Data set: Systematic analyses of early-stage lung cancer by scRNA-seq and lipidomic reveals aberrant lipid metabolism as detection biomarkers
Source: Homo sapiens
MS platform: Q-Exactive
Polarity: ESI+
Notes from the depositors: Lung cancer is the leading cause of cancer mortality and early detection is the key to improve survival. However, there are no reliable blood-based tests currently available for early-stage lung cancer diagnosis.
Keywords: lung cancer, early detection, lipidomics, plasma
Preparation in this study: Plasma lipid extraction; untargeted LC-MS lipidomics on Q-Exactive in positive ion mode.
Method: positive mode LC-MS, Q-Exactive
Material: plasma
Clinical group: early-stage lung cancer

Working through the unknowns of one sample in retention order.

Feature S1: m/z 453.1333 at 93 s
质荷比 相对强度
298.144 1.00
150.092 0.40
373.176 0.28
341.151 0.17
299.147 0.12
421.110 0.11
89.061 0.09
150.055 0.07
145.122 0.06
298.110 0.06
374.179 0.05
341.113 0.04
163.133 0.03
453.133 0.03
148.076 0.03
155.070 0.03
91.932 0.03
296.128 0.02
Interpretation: Tentative formulas, best first: C20H25N2O8S+ 0.16. Neutral losses: CH4O to 421.110, SO3 to 373.176. By mass alone: 89.061 C4H9O2+.

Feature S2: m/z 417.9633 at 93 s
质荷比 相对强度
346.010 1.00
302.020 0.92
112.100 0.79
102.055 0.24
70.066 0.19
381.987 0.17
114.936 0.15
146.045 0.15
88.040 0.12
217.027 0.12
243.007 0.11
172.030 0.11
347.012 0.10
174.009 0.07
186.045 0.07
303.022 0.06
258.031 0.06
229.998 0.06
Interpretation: Neutral losses: HCl to 381.987. By mass alone: 102.055 C4H8NO2+, 88.040 C3H6NO2+, 70.066 C4H8N+.

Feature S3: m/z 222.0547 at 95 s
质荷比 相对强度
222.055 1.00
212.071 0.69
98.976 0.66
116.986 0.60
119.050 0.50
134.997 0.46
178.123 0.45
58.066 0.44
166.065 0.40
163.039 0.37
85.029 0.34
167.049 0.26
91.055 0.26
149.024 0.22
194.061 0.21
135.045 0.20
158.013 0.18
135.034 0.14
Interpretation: Probably not a sample metabolite as such: calcium adduct ion, CaC8H12N3O2+.
